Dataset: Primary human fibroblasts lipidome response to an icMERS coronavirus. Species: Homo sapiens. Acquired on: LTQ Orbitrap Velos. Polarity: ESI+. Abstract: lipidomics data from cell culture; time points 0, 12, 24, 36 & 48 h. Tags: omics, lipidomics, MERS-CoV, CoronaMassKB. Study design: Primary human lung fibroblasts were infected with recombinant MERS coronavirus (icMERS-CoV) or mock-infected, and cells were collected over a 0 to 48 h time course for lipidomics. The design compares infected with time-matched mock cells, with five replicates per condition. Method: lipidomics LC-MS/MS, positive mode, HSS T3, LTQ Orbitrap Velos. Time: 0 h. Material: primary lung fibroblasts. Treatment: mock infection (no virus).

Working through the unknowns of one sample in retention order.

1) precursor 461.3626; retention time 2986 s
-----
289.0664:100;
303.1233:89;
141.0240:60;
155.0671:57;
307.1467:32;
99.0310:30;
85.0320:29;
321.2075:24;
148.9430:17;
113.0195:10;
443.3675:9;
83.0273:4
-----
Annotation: Ion formula probably C29H49O4+. A better scan would help confirm this. Some main peaks are unassigned, so the spectrum may be mixed.

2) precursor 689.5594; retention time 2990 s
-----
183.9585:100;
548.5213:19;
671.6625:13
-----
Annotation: Ion formula probably C38H78N2O6P+. A better scan would help confirm this. Some main peaks are unassigned, so the spectrum may be mixed.

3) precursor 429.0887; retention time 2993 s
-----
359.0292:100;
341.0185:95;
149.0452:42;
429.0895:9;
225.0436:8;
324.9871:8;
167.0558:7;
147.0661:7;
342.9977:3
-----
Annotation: Reads as siloxane background ion. (p = 0.95)

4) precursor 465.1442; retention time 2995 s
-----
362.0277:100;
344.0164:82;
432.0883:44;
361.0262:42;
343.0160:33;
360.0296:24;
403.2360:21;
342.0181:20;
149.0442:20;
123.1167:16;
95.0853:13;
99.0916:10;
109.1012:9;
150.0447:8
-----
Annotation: By mass alone: 123.1167 C9H15+, 109.1012 C8H13+, 99.0916 C5H11N2+, 95.0853 C7H11+.

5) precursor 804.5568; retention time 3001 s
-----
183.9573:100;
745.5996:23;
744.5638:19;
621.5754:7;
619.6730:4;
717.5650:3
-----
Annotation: Ion formula probably C46H79NO8P+. A better scan would help confirm this.

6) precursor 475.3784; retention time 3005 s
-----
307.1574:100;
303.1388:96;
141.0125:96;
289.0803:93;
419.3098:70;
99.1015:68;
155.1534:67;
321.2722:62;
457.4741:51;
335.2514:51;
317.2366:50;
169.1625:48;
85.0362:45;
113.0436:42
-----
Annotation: Ion formula probably C30H51O4+. A better scan would help confirm this. Some main peaks are unassigned, so the spectrum may be mixed.

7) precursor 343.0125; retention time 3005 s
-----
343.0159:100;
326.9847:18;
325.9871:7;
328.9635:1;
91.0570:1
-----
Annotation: Reads as inorganic or metal-containing ion. (p = 0.80)

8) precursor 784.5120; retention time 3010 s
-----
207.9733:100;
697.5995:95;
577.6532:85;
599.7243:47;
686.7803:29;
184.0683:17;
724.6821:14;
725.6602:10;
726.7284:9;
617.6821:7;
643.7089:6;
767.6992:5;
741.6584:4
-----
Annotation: Ion formula probably C42H75NO10P+. Some main peaks are unassigned, so the spectrum may be mixed.

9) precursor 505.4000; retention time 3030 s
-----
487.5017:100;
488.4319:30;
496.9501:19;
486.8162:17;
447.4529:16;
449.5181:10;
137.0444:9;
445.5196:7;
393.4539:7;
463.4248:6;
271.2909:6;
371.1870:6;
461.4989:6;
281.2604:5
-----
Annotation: Composition C30H53N2O4+; not identified further. A better scan would help confirm this. Some main peaks are unassigned, so the spectrum may be mixed.

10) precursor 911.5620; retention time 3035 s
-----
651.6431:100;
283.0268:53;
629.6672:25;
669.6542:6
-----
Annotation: C47H85NaO13P+; most likely C47H85O13P as [M+Na]+. No structure assigned. A better scan would help confirm this. (p = 0.72)

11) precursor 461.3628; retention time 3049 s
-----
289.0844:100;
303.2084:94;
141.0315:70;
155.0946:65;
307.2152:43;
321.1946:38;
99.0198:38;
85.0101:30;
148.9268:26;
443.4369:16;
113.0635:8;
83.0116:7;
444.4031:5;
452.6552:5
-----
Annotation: Ion formula probably C29H49O4+. A better scan would help confirm this. Some main peaks are unassigned, so the spectrum may be mixed.

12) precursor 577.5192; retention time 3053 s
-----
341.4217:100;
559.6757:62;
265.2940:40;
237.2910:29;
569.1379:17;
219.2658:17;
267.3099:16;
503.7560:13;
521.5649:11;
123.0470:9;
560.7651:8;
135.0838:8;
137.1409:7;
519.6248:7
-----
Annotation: Ion formula probably C37H69O4+. A better scan would help confirm this. Some main peaks are unassigned, so the spectrum may be mixed.

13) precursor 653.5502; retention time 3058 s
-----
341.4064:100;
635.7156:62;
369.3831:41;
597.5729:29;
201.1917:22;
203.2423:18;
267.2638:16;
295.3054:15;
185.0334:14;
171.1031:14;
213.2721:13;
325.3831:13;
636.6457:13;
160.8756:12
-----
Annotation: Composition C43H73O4+; not identified further. A better scan would help confirm this. Some main peaks are unassigned, so the spectrum may be mixed.

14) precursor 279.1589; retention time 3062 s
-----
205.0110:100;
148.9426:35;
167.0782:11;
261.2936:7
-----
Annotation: Composition C16H23O4+; not identified further. A better scan would help confirm this. Some main peaks are unassigned, so the spectrum may be mixed.

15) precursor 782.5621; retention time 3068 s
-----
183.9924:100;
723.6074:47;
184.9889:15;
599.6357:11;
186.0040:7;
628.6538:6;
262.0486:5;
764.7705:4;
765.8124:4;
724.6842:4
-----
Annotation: Ion formula probably C42H82NNaO8P+. Another ion of the same compound would help confirm this. (p = 0.71)

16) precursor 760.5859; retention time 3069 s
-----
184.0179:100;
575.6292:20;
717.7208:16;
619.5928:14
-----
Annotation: Composition C42H83NO8P+; not identified further. A better scan would help confirm this. Some main peaks are unassigned, so the spectrum may be mixed.

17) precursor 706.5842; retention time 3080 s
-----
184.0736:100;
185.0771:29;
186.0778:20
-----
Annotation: Tentative formulas, best first: C38H81N3O6P+ (94% of fragment height).

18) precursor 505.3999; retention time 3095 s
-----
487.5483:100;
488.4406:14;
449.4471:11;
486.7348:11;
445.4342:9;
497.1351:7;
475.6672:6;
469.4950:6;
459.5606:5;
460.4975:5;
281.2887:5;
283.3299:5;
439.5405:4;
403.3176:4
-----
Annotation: Ion formula probably C30H53N2O4+. A better scan would help confirm this. Some main peaks are unassigned, so the spectrum may be mixed.

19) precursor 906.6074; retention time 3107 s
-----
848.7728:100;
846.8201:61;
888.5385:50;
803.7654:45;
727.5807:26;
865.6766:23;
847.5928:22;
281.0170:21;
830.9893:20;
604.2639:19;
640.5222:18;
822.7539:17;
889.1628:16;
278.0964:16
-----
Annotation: Ion formula probably C47H89NO13P+. Another ion of the same compound would help confirm this. Some main peaks are unassigned, so the spectrum may be mixed.

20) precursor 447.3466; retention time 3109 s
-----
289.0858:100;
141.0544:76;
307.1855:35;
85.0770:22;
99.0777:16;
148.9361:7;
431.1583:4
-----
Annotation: Ion formula probably C28H47O4+. A better scan would help confirm this. Some main peaks are unassigned, so the spectrum may be mixed.

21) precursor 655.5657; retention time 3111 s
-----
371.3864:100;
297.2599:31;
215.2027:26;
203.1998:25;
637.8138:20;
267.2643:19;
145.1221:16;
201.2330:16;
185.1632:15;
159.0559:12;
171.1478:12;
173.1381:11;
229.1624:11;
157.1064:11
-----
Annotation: Ion formula probably C43H75O4+.

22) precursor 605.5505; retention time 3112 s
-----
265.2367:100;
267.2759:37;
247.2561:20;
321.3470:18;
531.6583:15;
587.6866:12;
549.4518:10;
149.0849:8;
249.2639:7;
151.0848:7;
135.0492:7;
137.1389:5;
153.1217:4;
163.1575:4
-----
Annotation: Composition C39H73O4+; not identified further. A better scan would help confirm this. Some main peaks are unassigned, so the spectrum may be mixed.

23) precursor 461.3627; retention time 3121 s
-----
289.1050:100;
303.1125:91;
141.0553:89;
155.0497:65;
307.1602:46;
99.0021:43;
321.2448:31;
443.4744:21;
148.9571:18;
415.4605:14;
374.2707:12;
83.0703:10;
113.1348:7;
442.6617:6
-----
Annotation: Composition C29H49O4+; not identified further. A better scan would help confirm this. Some main peaks are unassigned, so the spectrum may be mixed.

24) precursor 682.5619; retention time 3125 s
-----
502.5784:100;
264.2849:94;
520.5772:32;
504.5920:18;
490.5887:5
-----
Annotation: Composition C40H76NO7+; not identified further. A better scan would help confirm this. Some main peaks are unassigned, so the spectrum may be mixed.

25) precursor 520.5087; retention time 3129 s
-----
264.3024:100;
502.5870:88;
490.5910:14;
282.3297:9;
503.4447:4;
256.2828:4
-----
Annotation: Composition C34H66NO2+; not identified further. A better scan would help confirm this. Some main peaks are unassigned, so the spectrum may be mixed.

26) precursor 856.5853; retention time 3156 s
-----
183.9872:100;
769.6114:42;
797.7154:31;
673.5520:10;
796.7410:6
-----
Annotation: Ion formula probably C50H83NO8P+.

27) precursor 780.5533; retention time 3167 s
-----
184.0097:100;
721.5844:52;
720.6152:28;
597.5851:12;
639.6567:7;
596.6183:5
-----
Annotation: Composition C44H79NO8P+; not identified further.

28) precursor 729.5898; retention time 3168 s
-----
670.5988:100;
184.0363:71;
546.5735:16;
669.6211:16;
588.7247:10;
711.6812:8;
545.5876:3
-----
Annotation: Composition C41H82N2O6P+; not identified further.

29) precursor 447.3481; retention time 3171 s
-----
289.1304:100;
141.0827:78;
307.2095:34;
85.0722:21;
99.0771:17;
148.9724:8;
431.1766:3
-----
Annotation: Ion formula probably C28H47O4+. A better scan would help confirm this. Some main peaks are unassigned, so the spectrum may be mixed.
